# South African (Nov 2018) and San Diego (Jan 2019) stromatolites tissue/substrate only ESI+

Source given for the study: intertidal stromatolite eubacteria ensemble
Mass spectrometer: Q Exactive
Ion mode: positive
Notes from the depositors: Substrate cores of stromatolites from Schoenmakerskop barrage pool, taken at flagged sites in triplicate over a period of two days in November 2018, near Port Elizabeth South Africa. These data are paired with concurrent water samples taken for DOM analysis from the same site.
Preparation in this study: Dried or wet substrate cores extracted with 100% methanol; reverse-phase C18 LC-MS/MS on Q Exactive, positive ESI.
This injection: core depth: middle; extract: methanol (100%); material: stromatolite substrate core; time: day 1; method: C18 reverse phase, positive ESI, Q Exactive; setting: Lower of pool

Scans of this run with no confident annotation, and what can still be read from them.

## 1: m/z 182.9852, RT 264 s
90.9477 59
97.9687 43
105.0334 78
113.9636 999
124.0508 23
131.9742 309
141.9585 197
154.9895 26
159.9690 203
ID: Reads as inorganic or metal-containing ion.

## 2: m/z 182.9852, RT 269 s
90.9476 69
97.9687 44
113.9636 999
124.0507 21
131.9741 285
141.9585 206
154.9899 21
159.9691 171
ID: Reads as inorganic or metal-containing ion.

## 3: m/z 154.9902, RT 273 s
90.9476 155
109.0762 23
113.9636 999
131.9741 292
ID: Likely iron adduct ion: FeC4H7N2O+.

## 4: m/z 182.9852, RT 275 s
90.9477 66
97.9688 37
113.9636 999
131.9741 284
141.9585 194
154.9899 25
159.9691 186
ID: Reads as inorganic or metal-containing ion.

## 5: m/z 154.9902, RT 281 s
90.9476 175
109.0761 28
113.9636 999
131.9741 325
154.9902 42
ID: Reads as inorganic or metal-containing ion.

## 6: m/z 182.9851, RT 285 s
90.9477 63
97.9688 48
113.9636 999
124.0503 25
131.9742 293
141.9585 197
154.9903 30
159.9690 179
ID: Reads as inorganic or metal-containing ion.

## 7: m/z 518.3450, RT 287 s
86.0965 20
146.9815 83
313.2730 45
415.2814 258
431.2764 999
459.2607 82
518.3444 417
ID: Ion formula probably C28H49NNaO6+. This scan alone may not settle the call.
Peak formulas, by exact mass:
- 518.3444: precursor
- 431.2764: C24H40NaO5+ (C4H9NO lost)
- 415.2814: C24H40NaO4+
- 313.2730: C19H37O3+

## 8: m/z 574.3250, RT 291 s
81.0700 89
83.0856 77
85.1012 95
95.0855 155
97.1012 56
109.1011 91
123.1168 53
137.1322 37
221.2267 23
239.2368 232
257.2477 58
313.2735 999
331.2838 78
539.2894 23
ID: Tentatively the lipid SQMG 16:0 (C25H48O11S, [M+NH4]+).
Peak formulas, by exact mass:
- 331.2838: C19H39O4+
- 313.2735: C19H37O3+
- 257.2477: C16H33O2+
- 239.2368: C16H31O+
- 123.1168: C9H15+
- 109.1011: C8H13+
- 97.1012: C7H13+
- 95.0855: C7H11+
- 85.1012: C6H13+
- 83.0856: C6H11+
- 81.0700: C6H9+

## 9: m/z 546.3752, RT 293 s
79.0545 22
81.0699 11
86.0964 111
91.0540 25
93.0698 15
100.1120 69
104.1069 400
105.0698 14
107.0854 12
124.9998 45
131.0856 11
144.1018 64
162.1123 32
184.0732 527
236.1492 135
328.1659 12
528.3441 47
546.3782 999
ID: Low-mass fragments fit 162.1123 C7H16NO3+, 144.1018 C7H14NO2+, 104.1069 C5H14NO+, 100.1120 C6H14N+, 86.0964 C5H12N+. Possible markers: 104.1069 (choline).

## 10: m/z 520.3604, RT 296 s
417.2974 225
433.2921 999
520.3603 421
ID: Ion formula probably C28H51NNaO6+. This scan alone may not settle the call.
Peak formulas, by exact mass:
- 520.3603: precursor
- 433.2921: C24H42NaO5+ (C4H9NO lost)
- 417.2974: C24H42NaO4+

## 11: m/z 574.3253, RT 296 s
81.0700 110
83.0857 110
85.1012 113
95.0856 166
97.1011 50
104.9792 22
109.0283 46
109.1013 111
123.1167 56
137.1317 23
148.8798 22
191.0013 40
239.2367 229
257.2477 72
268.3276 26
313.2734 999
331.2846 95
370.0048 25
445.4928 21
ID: Tentatively the lipid SQMG 16:0 (C25H48O11S, [M+NH4]+).
Peak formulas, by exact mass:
- 331.2846: C19H39O4+
- 313.2734: C19H37O3+
- 257.2477: C16H33O2+
- 239.2367: C16H31O+
- 191.0013: C6H7O5S+
- 123.1167: C9H15+
- 109.1013: C8H13+
- 109.0283: C6H5O2+
- 97.1011: C7H13+
- 95.0856: C7H11+
- 85.1012: C6H13+
- 83.0857: C6H11+
- 81.0700: C6H9+

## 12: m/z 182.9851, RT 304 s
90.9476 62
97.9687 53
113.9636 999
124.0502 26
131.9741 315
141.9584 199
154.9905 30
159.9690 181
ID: Reads as inorganic or metal-containing ion.

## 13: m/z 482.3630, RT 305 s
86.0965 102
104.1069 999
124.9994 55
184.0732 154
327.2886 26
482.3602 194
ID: Probably LPC O-16:0, C24H52NO6P, as [M+H]+.
Peak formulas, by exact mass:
- 482.3602: precursor
- 184.0732: C5H15NO4P+
- 124.9994: C2H6O4P+
- 104.1069: C5H14NO+
- 86.0965: C5H12N+

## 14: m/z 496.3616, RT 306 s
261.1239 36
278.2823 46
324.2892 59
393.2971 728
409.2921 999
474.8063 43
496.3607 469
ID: Ion formula probably C26H51NNaO6+. This scan alone may not settle the call.
Peak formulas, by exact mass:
- 496.3607: precursor
- 409.2921: C22H42NaO5+ (C4H9NO lost)
- 393.2971: C22H42NaO4+
- 324.2892: C20H38NO2+
- 278.2823: C17H37NNa+

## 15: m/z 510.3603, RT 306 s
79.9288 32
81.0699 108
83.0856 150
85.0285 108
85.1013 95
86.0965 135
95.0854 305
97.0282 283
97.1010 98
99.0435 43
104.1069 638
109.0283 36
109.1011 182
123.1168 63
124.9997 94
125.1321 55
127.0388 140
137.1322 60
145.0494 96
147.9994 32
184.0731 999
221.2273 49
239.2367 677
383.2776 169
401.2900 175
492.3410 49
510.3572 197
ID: Candidate ion formulas, none certain: C29H52NO4S+, score 0.40. Low-mass fragments fit 137.1322 C10H17+, 127.0388 C6H7O3+, 125.1321 C9H17+, 123.1168 C9H15+, 109.1011 C8H13+, 104.1069 C5H14NO+, 97.1010 C7H13+, 97.0282 C5H5O2+, 95.0854 C7H11+, 86.0965 C5H12N+, 85.1013 C6H13+, 85.0285 C4H5O2+, 83.0856 C6H11+, 81.0699 C6H9+. Possible markers: 104.1069 (choline).

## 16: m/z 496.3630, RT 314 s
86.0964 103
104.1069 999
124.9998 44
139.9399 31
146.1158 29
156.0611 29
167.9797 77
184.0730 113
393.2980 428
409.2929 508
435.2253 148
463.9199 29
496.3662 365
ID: Ion formula probably C26H51NNaO6+. This scan alone may not settle the call.
Peak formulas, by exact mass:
- 496.3662: precursor
- 104.1069: C5H14NO+
- 86.0964: C5H12N+

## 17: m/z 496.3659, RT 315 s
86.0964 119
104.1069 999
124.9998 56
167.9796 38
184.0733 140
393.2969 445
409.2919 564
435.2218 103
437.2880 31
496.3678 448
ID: Low-mass fragments fit 104.1069 C5H14NO+, 86.0964 C5H12N+. Possible markers: 104.1069 (choline).

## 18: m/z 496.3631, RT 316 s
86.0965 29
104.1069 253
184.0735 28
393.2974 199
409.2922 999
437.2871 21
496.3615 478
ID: Ion formula probably C26H51NNaO6+. This scan alone may not settle the call.
Peak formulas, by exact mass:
- 496.3615: precursor
- 409.2922: C22H42NaO5+ (C4H9NO lost)
- 393.2974: C22H42NaO4+
- 104.1069: C5H14NO+

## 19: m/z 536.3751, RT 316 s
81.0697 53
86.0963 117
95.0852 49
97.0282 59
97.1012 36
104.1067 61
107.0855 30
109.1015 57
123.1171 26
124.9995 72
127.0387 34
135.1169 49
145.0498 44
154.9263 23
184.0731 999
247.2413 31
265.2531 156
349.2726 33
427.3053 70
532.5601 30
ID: Candidate ion formulas, none certain: C34H50NO4+, score 0.14. Low-mass fragments fit 109.1015 C8H13+, 104.1067 C5H14NO+, 97.0282 C5H5O2+, 86.0963 C5H12N+, 81.0697 C6H9+.
